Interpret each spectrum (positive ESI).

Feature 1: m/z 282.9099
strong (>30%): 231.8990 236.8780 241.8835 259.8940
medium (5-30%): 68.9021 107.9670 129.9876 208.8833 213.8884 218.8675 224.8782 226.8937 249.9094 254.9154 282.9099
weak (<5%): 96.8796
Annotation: Reads as inorganic or metal-containing ion. Elutes at 11.7 min.

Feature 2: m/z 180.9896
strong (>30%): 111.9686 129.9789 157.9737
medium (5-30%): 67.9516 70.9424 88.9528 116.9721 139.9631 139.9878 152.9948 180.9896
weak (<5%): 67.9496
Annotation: Reads as inorganic or metal-containing ion. Elutes at 11.7 min.

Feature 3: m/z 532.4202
strong (>30%): 125.0961 [C8H13O+] 259.1539 [C13H23O5+] 313.2732 497.3832 [C29H53O6+ loss of H2O + NH3]
medium (5-30%): 57.0706 [C4H9+] 71.0861 [C5H11+] 81.0704 [C6H9+] 83.0860 [C6H11+] 95.0858 [C7H11+] 97.1016 [C7H13+] 107.0857 [C8H11+] 153.0906 [C9H13O2+] 189.1121 [C9H17O4+] 203.1278 [C10H19O4+] 227.1272
weak (<5%): 85.1017 [C6H13+] 109.1012 [C8H13+] 135.0802 [C9H11O+]
Annotation: Ion formula C29H58NO7+; adduct and structure open. Class: Glycerolipids. Elutes at 11.8 min.

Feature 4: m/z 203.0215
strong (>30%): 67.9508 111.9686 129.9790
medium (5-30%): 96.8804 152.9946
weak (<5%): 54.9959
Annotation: Reads as inorganic or metal-containing ion. Elutes at 11.8 min.

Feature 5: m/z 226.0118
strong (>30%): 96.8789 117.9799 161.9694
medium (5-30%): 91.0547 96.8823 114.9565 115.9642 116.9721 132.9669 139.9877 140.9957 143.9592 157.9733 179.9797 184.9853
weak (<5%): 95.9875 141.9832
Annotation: Reads as inorganic or metal-containing ion. Elutes at 11.9 min.

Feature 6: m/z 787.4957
strong (>30%): 497.3086 [C25H46NaO8+] 787.4955 [C43H72NaO11+ (precursor)]
medium (5-30%): 69.0344 [C4H5O+] 69.0364 313.1767 531.2568 [C27H40NaO9+]
weak (<5%): 83.0863 [C6H11+] 85.0288 [C4H5O2+] 91.0394 [C3H7O3+] 96.8789 101.0236 [C4H5O3+] 127.0392 [C6H7O3+] 313.2738 [C19H37O3+] 610.4719 681.6922 713.4572
Annotation: Likely formula C43H72O11 ([M+Na]+, ion C43H72NaO11+). Elutes at 11.9 min.

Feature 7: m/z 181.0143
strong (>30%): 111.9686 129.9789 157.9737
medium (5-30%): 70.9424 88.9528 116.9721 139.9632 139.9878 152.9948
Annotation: Reads as inorganic or metal-containing ion. Elutes at 11.9 min.

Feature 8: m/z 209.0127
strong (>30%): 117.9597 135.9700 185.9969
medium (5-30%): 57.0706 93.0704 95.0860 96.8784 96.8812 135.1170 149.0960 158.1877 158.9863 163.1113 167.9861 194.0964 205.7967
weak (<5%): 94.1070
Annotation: Reads as inorganic or metal-containing ion. Elutes at 11.9 min.

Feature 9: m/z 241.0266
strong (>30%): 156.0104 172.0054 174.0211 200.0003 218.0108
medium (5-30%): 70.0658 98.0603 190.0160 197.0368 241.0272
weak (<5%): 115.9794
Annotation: Reads as iron adduct ion (FeC8H13N2O3+). Elutes at 12.1 min.

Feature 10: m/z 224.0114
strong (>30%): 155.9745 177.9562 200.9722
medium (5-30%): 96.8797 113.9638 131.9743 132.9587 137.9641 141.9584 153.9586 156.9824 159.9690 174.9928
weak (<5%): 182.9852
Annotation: Reads as inorganic or metal-containing ion. Elutes at 12.1 min.

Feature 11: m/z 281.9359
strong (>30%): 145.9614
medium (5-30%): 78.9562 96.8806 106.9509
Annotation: Reads as inorganic or metal-containing ion. Elutes at 12.3 min.

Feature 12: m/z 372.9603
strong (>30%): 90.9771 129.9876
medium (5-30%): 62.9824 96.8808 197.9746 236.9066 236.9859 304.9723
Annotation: Reads as inorganic or metal-containing ion. Elutes at 12.3 min.

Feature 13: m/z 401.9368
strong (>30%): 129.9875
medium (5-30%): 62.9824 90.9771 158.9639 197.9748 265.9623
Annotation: Reads as inorganic or metal-containing ion. Elutes at 12.3 min.

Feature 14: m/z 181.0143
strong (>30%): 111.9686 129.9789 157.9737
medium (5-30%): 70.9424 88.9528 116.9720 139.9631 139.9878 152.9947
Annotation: Reads as inorganic or metal-containing ion. Elutes at 12.4 min.

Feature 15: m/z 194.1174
strong (>30%): 194.1174 [C11H16NO2+ (precursor)]
medium (5-30%): 58.0659 [C3H8N+ loss of C8H8O2] 135.0440 [C8H7O2+ loss of C3H9N] 135.1168 [C10H15+ loss of CHNO2] 149.0596 [C9H9O2+ loss of C2H7N]
weak (<5%): 69.0310
Annotation: [M]+ of C11H16NO2; a weak lead is (4-carboxyphenyl)methyl-trimethylazanium, C[N+](C)(C)Cc1ccc(C(=O)O)cc1 or something close to it. Elutes at 12.4 min.
Structure candidates for C11H16NO2 [M]+, most likely first: 0.33 (4-carboxyphenyl)methyl-trimethylazanium, C[N+](C)(C)Cc1ccc(C(=O)O)cc1 | 0.06 (3-carboxyphenyl)methyl-trimethylazanium, C[N+](C)(C)Cc1cccc(C(=O)O)c1 | 0.61 something else

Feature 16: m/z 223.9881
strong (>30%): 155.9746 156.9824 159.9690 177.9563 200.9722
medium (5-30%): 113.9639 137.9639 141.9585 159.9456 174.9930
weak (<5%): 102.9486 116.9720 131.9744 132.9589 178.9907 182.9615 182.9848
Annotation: Reads as inorganic or metal-containing ion. Elutes at 12.4 min.

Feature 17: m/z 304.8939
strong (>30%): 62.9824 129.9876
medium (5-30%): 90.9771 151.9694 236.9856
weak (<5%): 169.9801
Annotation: Reads as inorganic or metal-containing ion. Elutes at 12.4 min.

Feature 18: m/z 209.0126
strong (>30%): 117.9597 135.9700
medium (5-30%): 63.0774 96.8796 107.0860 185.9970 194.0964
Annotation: Reads as inorganic or metal-containing ion. Elutes at 12.4 min.

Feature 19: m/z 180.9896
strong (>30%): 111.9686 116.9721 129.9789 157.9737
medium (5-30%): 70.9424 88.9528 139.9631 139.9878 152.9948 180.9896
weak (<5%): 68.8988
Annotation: Reads as inorganic or metal-containing ion. Elutes at 12.5 min.

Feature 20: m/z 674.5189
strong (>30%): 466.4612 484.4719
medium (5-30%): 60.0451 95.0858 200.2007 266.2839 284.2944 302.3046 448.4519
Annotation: Likely formula C37H71NO9 ([M+H]+, ion C37H72NO9+). Elutes at 12.6 min.

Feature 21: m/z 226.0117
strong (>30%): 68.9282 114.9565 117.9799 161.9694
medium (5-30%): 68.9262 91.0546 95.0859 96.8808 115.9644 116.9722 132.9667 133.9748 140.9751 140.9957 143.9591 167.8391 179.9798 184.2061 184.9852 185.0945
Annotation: Reads as inorganic or metal-containing ion. Elutes at 12.7 min.

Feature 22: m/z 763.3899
strong (>30%): 537.3756
medium (5-30%): 225.1095 [C10H18NaO4+] 299.1456
Annotation: A weak lead: SQDG 26:1;O2, C35H64O14S, [M+Na]+. Elutes at 12.8 min.

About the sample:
Source given for the study: environmental samples
MS platform: QExactive+
Study design: Interlaboratory ring trial of non-targeted LC-MS/MS of dissolved organic matter (DOM). Seawater DOM extract was mixed with different amounts of Synechococcus algal extract and spiked with standards, and this data set comes from one laboratory. The design supports comparing sample types with differing algal extract proportions.
Sample: treatment: DOM plus medium algal extract (15 ug); material: seawater DOM extract (SPE PPL) mixed with algal extract
Project: DOM LCMS Interlab Ring Trial - Lab 9
Keywords: Interlab DOM LCMS ring trial
